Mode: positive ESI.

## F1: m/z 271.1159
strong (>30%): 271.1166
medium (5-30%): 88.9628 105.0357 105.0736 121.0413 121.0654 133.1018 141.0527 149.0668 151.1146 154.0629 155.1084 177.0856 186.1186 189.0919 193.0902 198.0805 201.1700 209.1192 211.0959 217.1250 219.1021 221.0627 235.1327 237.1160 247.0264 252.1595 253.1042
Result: Ion formula C11H20NaO6+; adduct and structure open. This ion alone may not settle the call. Retention time: 154 s.

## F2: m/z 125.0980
strong (>30%): 97.1022 [C7H13+ loss of CO] 125.0973 [precursor]
medium (5-30%): 79.0568 81.0722 [C6H9+ loss of C2H4O] 83.0887 84.9579 88.9891 107.0863 [C8H11+ loss of H2O] 108.0449
weak (<5%): 108.9622
Result: Ion formula C8H13O+; adduct and structure open. This scan alone may not settle the call. (p = 0.96). Retention time: 159 s.
Chance of each structure for C8H12O [M+H]+: 2,5,5-trimethylcyclopent-2-en-1-one, CC1=CCC(C)(C)C1=O (0.04); 2,3-Dimethyl-2-cyclohexen-1-one, CC1=C(C)C(=O)CCC1 (0.03); 3,5-dimethylhexa-2,4-dienal, CC(C)=CC(C)=CC=O (0.03); CC1=C(C=O)C(C)CC1 (in silico) (0.03); none of these (0.87)

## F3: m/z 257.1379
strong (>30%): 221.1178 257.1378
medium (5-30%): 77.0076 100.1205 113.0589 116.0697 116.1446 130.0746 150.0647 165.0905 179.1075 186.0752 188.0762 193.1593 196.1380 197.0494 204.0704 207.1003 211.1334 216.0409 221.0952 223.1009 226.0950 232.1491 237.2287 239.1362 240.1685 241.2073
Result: Ion formula C11H22NaO5+; adduct and structure open. This ion alone may not settle the call. Retention time: 158 s.

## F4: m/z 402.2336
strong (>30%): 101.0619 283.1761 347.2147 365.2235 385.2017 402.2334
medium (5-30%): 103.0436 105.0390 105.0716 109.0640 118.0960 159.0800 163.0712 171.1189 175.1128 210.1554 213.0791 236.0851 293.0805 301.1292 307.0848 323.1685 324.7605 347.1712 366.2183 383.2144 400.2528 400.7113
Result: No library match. Formula: undetermined. Small ions: 101.0619 C5H9O2+. Retention time: 147 s.

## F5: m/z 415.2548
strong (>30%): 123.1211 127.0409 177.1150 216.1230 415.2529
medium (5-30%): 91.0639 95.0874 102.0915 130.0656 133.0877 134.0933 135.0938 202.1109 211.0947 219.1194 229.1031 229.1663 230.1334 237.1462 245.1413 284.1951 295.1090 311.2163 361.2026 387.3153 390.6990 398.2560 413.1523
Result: Tentative composition C18H39O10+. This scan alone may not settle the call. Some main peaks are unassigned, so the spectrum may be mixed. Retention time: 146 s.

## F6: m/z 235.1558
strong (>30%): 97.1015 [C7H13+ loss of C4H10O5] 125.0965 [C8H13O+ loss of C3H10O4] 143.1077 [C8H15O2+ loss of C3H8O3] 217.1447 [C11H21O4+ loss of H2O]
medium (5-30%): 95.0505 [C6H7O+ loss of C5H16O4] 98.1086 100.8958 106.0744 107.0868 [C8H11+ loss of C3H12O5] 126.1004 133.1075 139.9405 144.1126 155.0712 [C8H11O3+ loss of C3H12O2] 163.1143 [C11H15O+ loss of H8O4] 165.1007 168.9776 173.0779 177.0939 186.0725 192.0970 199.1328 [C11H19O3+ loss of 2 H2O] 212.9948 214.0551 217.0682 218.1443 219.1222 220.0884
Result: A weak lead: MG 8:0;O, C11H22O5, [M+H]+. (p = 0.75). Retention time: 158 s.

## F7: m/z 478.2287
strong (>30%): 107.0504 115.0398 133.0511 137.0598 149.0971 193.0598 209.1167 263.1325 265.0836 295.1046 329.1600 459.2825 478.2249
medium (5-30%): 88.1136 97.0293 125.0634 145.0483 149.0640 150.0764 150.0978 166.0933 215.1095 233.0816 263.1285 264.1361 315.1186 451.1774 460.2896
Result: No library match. Formula: undetermined. Small ions: 88.1136 C5H14N+. Retention time: 151 s.

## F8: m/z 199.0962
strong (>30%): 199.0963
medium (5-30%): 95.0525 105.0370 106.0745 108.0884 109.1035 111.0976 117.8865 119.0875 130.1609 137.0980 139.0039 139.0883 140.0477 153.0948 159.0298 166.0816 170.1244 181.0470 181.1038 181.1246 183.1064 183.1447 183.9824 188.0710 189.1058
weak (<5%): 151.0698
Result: Tentative composition C10H15O4+. This scan alone may not settle the call. Some main peaks are unassigned, so the spectrum may be mixed. Retention time: 156 s.

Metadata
Organism or sample type: Homo sapiens
Instrument: maXis
Preparation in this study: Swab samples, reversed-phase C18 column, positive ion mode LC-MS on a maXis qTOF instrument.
Material: skin swab, head
Method: C18 column, positive mode, maXis
Data set: Surferbiome Morocco
Tags: surferbiome, americangut
